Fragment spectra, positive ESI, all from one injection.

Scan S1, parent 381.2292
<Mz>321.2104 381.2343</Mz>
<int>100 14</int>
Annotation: Ranked ion formulas (unconfirmed): C21H34ClN2O2+, score 0.08. Eluted at 2.4 min.

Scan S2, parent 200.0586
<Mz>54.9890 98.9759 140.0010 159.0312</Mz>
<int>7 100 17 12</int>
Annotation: Reads as calcium adduct ion (CaC7H14NO3+). (p = 0.58). Eluted at 2.5 min.

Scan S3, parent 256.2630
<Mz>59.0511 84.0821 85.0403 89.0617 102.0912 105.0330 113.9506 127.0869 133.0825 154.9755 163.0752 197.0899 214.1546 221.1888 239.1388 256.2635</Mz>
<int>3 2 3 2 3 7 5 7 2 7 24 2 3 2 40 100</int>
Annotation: Ion formula probably C16H34NO+. Eluted at 2.5 min.

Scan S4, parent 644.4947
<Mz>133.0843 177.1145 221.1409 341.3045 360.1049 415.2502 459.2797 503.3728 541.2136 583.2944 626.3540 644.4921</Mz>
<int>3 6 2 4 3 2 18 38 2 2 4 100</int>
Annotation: Ion formula probably C32H70NO11+. A better scan would help confirm this. Eluted at 2.3 min.

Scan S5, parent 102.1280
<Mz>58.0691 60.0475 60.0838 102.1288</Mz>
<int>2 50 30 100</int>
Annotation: Ion formula probably C6H16N+. Eluted at 2.3 min.

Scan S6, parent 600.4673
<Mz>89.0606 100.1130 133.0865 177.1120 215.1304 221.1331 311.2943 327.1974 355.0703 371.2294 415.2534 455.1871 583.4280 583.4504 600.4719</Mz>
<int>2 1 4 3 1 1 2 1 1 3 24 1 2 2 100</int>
<ann>"C4H9O2+" "" "C6H13O3+" "C8H17O4+" "" "C17H17+" "C20H39O2+" "" "" "C16H35O9+" "C18H39O10+" "" "" "" "C30H66NO10+ (precursor)"</ann>
Annotation: Tentatively Polidocanol, CCCCCCCCCCCCOCCOCCOCCOCCOCCOCCOCCOCCOCCO or a related isomer (C30H62O10, [M+NH4]+). Class: Organooxygen compounds. (p = 0.58). Eluted at 2.4 min.
Candidates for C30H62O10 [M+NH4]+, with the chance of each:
- 58% Polidocanol, CCCCCCCCCCCCOCCOCCOCCOCCOCCOCCOCCOCCOCCO
- 42% something else

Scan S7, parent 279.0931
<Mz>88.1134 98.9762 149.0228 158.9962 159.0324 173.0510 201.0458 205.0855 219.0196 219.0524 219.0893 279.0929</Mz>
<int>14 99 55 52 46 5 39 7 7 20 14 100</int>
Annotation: The ion is C18H16OP+. Much of the strong signal is not assigned to this ion. Eluted at 2.3 min.

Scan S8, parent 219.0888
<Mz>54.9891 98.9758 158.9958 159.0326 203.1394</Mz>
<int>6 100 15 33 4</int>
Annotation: Reads as metal adduct ion. (p = 0.71). Eluted at 2.3 min.

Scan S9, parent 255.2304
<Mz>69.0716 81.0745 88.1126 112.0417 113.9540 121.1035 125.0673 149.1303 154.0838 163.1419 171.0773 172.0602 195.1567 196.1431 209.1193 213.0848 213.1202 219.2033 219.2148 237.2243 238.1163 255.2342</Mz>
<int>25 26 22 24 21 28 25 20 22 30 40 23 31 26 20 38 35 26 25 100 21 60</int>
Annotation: Not annotated. Eluted at 2.4 min.

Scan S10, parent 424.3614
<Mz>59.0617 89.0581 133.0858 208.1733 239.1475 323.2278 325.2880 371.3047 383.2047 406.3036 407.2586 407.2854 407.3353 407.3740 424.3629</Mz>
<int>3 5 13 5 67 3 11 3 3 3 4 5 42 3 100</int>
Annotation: Ion formula probably C22H50NO6+. A better scan would help confirm this. Eluted at 2.6 min.

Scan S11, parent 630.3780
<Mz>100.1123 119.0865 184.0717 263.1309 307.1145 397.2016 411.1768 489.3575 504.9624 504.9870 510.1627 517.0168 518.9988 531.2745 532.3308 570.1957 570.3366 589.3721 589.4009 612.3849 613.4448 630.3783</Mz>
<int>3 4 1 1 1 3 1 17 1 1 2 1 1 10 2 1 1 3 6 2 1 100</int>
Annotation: Losses from the precursor: C2H8NO4P to 489.3575. By mass alone: 100.1123 C6H14N+. Eluted at 2.1 min.

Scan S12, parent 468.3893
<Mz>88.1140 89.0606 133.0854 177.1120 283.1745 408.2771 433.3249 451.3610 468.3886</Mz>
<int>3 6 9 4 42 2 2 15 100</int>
<ann>"" "" "" "" "C12H27O7+" "" "" "C24H51O7+" "C24H54NO7+ (precursor)"</ann>
Annotation: Tentatively Hexaethylene glycol monododecyl ether, CCCCCCCCCCCCOCCOCCOCCOCCOCCOCCO or a related isomer (C24H50O7, [M+NH4]+). Class: Organooxygen compounds. (p = 0.51). Eluted at 2.5 min.
Candidates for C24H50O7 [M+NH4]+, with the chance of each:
- 27% Hexaethylene glycol monododecyl ether, CCCCCCCCCCCCOCCOCCOCCOCCOCCOCCO
- 4% CCCCCCCCCCC(C)OCCOCCOCCOCCOCCOCCO (in silico)
- 3% CCCCCCCC(CCCC)OCCOCCOCCOCCOCCOCCO
- 66% something else

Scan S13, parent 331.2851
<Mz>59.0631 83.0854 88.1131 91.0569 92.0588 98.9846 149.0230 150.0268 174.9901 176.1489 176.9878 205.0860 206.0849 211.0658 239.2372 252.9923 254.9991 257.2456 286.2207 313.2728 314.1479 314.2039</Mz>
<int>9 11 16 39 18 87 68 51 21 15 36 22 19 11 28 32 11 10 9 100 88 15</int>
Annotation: Likely the lipid MG 16:0 (C19H38O4, [M+H]+). Eluted at 2.5 min.

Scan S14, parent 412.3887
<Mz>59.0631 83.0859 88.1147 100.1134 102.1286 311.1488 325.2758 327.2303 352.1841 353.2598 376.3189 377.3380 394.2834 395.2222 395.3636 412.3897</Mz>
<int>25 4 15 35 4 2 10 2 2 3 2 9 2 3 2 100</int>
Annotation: By mass alone: 102.1286 C6H16N+, 83.0859 C6H11+. Eluted at 2.6 min.

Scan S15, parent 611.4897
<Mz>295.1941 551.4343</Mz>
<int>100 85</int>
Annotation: Ranked ion formulas (unconfirmed): C35H68N2O4P+, score 0.10. Eluted at 2.2 min.

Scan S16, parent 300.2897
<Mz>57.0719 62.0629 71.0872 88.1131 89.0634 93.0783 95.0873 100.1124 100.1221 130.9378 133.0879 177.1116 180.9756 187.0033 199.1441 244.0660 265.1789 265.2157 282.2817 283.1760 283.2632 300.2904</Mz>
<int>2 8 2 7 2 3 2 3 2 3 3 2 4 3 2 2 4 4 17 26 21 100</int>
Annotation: The ion is C18H38NO2+. A better scan would help confirm this. Eluted at 2.3 min.

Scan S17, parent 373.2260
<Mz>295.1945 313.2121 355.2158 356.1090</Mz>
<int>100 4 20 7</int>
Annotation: Losses from the precursor: H2O to 355.2158. Ranked ion formulas (unconfirmed): C25H29N2O+, score 0.84. If right, neutral C25H28N2O, [M+H]+. Eluted at 2.2 min.

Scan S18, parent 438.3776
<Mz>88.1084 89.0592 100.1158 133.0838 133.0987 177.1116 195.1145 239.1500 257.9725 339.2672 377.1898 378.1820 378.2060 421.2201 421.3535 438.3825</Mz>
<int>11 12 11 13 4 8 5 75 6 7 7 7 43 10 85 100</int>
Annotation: Losses from the precursor: NH3 to 421.3535. By mass alone: 89.0592 C4H9O2+. Eluted at 2.3 min.

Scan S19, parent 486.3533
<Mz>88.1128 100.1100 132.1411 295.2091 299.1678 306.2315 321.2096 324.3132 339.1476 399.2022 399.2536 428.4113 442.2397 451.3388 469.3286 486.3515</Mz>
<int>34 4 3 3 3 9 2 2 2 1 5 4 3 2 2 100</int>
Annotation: By mass alone: 88.1128 C5H14N+. Ranked ion formulas (unconfirmed): C25H48N3O6+, score 0.48. Eluted at 2.4 min.

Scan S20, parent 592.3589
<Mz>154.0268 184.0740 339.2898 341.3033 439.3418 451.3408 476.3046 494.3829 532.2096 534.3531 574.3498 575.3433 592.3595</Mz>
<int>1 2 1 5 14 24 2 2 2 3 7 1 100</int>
<ann>"" "" "C21H39O3+" "C21H41O3+" "" "C25H48NaO5+" "" "C27H53NNaO5+" "" "" "C27H54NNaO8P+" "" "C27H56NNaO9P+ (precursor)"</ann>
Annotation: Ion formula probably C27H56NNaO9P+. This ion alone may not settle the call. (p = 0.64). Eluted at 2.5 min.

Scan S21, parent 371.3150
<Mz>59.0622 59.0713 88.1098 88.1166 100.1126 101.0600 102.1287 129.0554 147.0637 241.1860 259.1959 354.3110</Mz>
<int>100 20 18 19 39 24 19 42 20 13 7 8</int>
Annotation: By mass alone: 129.0554 C6H9O3+, 102.1287 C6H16N+, 101.0600 C5H9O2+, 100.1126 C6H14N+. Eluted at 2.3 min.

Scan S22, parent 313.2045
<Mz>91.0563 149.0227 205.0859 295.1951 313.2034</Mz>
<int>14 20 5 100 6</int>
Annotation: Losses from the precursor: H2O to 295.1951. Ranked ion formulas (unconfirmed): C16H30N2O2P+, score 0.21. Eluted at 2.2 min.

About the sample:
Species: Mus musculus
Sample metadata: genotype: db/m; health: control; enos background: +/+; material: retina
Data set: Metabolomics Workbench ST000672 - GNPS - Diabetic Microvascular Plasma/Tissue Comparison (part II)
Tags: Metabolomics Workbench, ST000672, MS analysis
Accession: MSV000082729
